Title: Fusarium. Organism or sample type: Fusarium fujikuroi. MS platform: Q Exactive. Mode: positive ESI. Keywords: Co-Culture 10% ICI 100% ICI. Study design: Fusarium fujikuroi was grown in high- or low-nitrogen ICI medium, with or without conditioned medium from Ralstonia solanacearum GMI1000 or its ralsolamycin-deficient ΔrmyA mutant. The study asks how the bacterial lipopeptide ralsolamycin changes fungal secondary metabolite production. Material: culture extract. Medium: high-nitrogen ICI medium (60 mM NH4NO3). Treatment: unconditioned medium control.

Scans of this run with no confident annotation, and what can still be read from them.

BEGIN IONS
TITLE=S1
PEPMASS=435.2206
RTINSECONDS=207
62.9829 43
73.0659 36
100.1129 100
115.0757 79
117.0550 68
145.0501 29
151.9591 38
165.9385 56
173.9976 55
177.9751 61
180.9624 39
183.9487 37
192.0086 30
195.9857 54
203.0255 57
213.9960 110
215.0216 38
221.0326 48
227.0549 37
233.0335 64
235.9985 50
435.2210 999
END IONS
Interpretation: Fragments with one fitting formula: 117.0550 C5H9O3+, 115.0757 C6H11O2+, 100.1129 C6H14N+.

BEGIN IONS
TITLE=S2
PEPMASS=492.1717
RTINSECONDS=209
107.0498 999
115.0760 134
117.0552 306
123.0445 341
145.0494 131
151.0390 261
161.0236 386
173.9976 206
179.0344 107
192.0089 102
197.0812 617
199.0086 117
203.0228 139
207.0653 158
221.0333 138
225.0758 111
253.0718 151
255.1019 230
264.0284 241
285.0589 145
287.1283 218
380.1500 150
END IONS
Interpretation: Fragments with one fitting formula: 123.0445 C7H7O2+, 117.0552 C5H9O3+, 115.0760 C6H11O2+, 107.0498 C7H7O+.

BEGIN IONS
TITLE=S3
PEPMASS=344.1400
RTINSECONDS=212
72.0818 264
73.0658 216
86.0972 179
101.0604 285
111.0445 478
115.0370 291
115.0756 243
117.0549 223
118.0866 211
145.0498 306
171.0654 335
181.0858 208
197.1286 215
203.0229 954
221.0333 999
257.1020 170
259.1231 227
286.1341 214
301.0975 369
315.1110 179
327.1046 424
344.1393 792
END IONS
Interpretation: Fragments with one fitting formula: 118.0866 C5H12NO2+, 117.0549 C5H9O3+, 115.0756 C6H11O2+, 111.0445 C6H7O2+, 101.0604 C5H9O2+, 86.0972 C5H12N+, 73.0658 C4H9O+.

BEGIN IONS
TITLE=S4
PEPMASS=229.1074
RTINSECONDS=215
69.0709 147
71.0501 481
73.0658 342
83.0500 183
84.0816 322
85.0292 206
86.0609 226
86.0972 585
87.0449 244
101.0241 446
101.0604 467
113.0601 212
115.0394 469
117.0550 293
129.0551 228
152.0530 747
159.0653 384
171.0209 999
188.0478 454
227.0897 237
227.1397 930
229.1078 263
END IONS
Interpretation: Losses from the precursor: C6H10O4 to 83.0500. Fragments with one fitting formula: 129.0551 C6H9O3+, 117.0550 C5H9O3+, 115.0394 C5H7O3+, 113.0601 C6H9O2+, 101.0604 C5H9O2+, 101.0241 C4H5O3+, 87.0449 C4H7O2+, 86.0972 C5H12N+, 86.0609 C4H8NO+, 85.0292 C4H5O2+, 84.0816 C5H10N+, 83.0500 C5H7O+.

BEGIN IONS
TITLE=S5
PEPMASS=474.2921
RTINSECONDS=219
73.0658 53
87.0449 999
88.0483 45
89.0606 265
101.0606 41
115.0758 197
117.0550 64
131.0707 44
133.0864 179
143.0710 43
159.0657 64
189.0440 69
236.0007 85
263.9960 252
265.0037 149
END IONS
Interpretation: Fragments with one fitting formula: 133.0864 C6H13O3+, 117.0550 C5H9O3+, 115.0758 C6H11O2+, 89.0606 C4H9O2+, 87.0449 C4H7O2+, 73.0658 C4H9O+.

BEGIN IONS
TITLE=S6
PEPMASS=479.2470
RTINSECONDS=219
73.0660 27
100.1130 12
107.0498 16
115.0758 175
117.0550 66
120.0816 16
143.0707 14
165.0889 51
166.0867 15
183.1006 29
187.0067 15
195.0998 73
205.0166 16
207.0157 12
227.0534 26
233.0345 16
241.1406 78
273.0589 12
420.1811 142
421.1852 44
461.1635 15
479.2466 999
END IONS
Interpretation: Fragments with one fitting formula: 120.0816 C8H10N+, 117.0550 C5H9O3+, 115.0758 C6H11O2+, 107.0498 C7H7O+, 100.1130 C6H14N+.

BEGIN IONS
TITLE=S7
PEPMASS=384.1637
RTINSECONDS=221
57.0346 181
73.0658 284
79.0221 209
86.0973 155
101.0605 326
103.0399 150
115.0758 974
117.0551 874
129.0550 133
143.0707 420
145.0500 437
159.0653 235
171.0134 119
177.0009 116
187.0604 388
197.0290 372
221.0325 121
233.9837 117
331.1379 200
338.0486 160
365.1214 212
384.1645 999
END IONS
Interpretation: Formula candidates: C18H26NO8+, score 0.19. Fragments with one fitting formula: 129.0550 C6H9O3+, 117.0551 C5H9O3+, 115.0758 C6H11O2+, 103.0399 C4H7O3+, 101.0605 C5H9O2+, 86.0973 C5H12N+.

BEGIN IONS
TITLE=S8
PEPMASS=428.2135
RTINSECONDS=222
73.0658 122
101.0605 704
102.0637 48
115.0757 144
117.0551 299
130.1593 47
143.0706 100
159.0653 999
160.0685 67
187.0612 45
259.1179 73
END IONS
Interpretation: Formula candidates: C17H34NO11+, score 0.20. Fragments with one fitting formula: 117.0551 C5H9O3+, 115.0757 C6H11O2+, 101.0605 C5H9O2+.

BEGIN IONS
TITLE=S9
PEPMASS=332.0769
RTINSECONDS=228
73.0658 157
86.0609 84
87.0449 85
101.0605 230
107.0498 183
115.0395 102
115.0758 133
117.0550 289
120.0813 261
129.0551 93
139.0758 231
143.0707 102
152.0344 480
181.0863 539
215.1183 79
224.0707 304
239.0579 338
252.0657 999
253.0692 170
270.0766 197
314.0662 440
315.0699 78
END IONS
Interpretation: Formula candidates: C16H14NO7+, score 0.55; C11H19NNaO7S+, score 0.43. Top candidate: [M+H]+ of C16H13NO7. Assuming C16H14NO7+: main product ions: 314.0662 C16H12NO6+, 270.0766 C15H12NO4+, 252.0657 C15H10NO3+, 224.0707 C14H10NO2+, 152.0344 C7H6NO3+, 129.0551 C6H9O3+, 120.0813 C8H10N+, 115.0395 C5H7O3+, 107.0498 C7H7O+, 87.0449 C4H7O2+, 86.0609 C4H8NO+.

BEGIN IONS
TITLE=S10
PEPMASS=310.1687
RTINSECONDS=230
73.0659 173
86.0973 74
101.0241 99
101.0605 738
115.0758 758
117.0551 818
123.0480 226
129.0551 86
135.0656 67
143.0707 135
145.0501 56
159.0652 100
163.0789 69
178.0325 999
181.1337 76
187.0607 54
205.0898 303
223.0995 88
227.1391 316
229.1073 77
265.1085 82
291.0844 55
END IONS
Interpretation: Fragments with one fitting formula: 117.0551 C5H9O3+, 115.0758 C6H11O2+, 101.0605 C5H9O2+, 101.0241 C4H5O3+, 86.0973 C5H12N+.

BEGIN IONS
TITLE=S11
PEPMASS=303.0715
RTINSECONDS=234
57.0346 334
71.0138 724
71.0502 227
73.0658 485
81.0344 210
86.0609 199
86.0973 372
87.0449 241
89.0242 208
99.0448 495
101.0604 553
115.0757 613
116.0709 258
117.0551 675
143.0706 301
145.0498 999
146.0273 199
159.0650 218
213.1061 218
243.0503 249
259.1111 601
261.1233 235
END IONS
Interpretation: Losses from the precursor: C2H4O2 to 243.0503. Fragments with one fitting formula: 117.0551 C5H9O3+, 116.0709 C5H10NO2+, 115.0757 C6H11O2+, 101.0604 C5H9O2+, 99.0448 C5H7O2+, 89.0242 C3H5O3+, 87.0449 C4H7O2+, 86.0973 C5H12N+, 86.0609 C4H8NO+, 81.0344 C5H5O+, 73.0658 C4H9O+.

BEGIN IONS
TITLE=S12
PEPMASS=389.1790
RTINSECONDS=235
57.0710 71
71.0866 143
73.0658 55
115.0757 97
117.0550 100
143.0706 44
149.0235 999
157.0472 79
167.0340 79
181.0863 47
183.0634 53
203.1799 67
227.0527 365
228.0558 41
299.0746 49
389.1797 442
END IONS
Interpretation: Fragments with one fitting formula: 117.0550 C5H9O3+, 115.0757 C6H11O2+, 73.0658 C4H9O+.

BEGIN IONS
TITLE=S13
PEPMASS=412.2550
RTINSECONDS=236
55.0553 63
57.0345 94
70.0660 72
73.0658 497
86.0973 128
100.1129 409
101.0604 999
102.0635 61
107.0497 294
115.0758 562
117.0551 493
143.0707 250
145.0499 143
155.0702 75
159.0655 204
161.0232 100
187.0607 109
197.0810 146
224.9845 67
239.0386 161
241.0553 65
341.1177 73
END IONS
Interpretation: Formula candidates: C18H38NO9+, score 0.09. Fragments with one fitting formula: 117.0551 C5H9O3+, 115.0758 C6H11O2+, 107.0497 C7H7O+, 101.0604 C5H9O2+, 100.1129 C6H14N+, 86.0973 C5H12N+, 70.0660 C4H8N+.

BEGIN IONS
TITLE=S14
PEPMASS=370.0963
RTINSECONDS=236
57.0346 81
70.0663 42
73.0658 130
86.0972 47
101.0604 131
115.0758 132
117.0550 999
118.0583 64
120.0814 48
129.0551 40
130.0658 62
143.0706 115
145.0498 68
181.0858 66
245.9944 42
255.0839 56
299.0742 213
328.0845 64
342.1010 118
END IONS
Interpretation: Fragments with one fitting formula: 130.0658 C9H8N+, 117.0550 C5H9O3+, 115.0758 C6H11O2+, 101.0604 C5H9O2+.

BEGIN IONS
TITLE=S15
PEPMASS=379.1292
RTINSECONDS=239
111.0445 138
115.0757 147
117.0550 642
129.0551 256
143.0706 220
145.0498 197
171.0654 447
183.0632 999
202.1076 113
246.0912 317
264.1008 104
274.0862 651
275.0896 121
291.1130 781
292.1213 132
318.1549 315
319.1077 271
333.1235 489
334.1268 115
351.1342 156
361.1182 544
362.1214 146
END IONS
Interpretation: Fragments with one fitting formula: 129.0551 C6H9O3+, 117.0550 C5H9O3+, 115.0757 C6H11O2+, 111.0445 C6H7O2+.

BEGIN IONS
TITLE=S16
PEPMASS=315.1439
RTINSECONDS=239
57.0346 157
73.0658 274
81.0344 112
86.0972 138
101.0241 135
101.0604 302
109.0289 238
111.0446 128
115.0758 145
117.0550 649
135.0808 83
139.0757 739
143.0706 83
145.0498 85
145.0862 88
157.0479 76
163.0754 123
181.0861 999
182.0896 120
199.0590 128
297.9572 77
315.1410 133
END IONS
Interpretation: Fragments with one fitting formula: 145.0862 C7H13O3+, 135.0808 C9H11O+, 117.0550 C5H9O3+, 115.0758 C6H11O2+, 111.0446 C6H7O2+, 109.0289 C6H5O2+, 101.0604 C5H9O2+, 101.0241 C4H5O3+, 86.0972 C5H12N+, 81.0344 C5H5O+, 73.0658 C4H9O+.

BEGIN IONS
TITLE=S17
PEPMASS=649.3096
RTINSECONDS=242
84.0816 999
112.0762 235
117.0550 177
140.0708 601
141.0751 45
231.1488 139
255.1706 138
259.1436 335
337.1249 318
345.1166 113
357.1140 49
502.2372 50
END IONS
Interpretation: Formula candidates: C34H46N2NaO9+, score 0.09. Fragments with one fitting formula: 117.0550 C5H9O3+, 112.0762 C6H10NO+, 84.0816 C5H10N+.

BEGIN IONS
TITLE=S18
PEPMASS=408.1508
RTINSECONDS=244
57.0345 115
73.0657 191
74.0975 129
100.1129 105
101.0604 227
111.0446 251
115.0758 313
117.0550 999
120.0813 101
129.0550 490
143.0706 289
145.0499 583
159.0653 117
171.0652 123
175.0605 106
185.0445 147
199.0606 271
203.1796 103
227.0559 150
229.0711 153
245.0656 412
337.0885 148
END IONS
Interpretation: Formula candidates: C16H26NO11+, score 0.55. Assuming C16H26NO11+: peaks explained: 245.0656 C10H13O7+, 229.0711 C10H13O6+, 227.0559 C10H11O6+, 199.0606 C9H11O5+, 185.0445 C8H9O5+, 175.0605 C7H11O5+, 171.0652 C8H11O4+, 159.0653 C7H11O4+, 145.0499 C6H9O4+, 129.0550 C6H9O3+, 117.0550 C5H9O3+, 115.0758 C6H11O2+, 111.0446 C6H7O2+, 101.0604 C5H9O2+, 73.0657 C4H9O+, 57.0345 C3H5O+.

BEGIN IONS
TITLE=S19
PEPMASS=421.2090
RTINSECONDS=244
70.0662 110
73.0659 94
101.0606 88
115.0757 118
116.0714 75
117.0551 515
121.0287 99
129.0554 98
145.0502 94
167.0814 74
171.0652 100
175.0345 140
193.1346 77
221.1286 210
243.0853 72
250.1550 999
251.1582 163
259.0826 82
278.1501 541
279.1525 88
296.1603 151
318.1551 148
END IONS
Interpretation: Fragments with one fitting formula: 129.0554 C6H9O3+, 117.0551 C5H9O3+, 116.0714 C5H10NO2+, 115.0757 C6H11O2+, 101.0606 C5H9O2+.

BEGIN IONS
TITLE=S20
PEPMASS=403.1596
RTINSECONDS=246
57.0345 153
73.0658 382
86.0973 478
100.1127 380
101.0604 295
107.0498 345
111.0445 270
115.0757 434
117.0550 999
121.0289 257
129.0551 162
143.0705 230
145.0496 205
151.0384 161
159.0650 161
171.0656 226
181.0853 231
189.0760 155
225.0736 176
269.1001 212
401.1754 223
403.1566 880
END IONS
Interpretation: Fragments with one fitting formula: 129.0551 C6H9O3+, 117.0550 C5H9O3+, 115.0757 C6H11O2+, 111.0445 C6H7O2+, 107.0498 C7H7O+, 101.0604 C5H9O2+, 100.1127 C6H14N+, 86.0973 C5H12N+.

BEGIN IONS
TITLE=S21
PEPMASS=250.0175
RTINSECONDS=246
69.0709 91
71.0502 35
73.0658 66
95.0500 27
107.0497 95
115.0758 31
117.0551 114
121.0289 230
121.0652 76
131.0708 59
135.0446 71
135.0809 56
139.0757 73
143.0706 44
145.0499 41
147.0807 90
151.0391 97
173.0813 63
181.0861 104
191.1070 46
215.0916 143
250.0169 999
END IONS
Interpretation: Fragments with one fitting formula: 107.0497 C7H7O+.

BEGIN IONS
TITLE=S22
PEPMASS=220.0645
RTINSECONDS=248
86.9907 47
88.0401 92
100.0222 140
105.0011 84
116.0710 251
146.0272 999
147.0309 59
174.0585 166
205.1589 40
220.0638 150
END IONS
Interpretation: Tentatively CCOC(=O)C1(C)NC(C(=O)O)CS1 (C8H13NO4S, [M+H]+). Likely class: Carboxylic acids and derivatives. (p = 0.57).
Structure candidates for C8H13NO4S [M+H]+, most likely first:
CCOC(=O)C1(C)NC(C(=O)O)CS1: 0.57
something else: 0.43
Peak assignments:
86.9907 C3H3OS+ loss of C5H11NO3
88.0401 C3H6NO2+ loss of C5H8O2S
100.0222 C4H6NS+ loss of C4H8O4
105.0011 C3H5O2S+ loss of C5H9NO2
116.0710 C5H10NO2+ loss of C3H4O2S
146.0272 C5H8NO2S+ loss of C3H6O2
174.0585 C7H12NO2S+ loss of CH2O2
220.0638 C8H14NO4S+ precursor
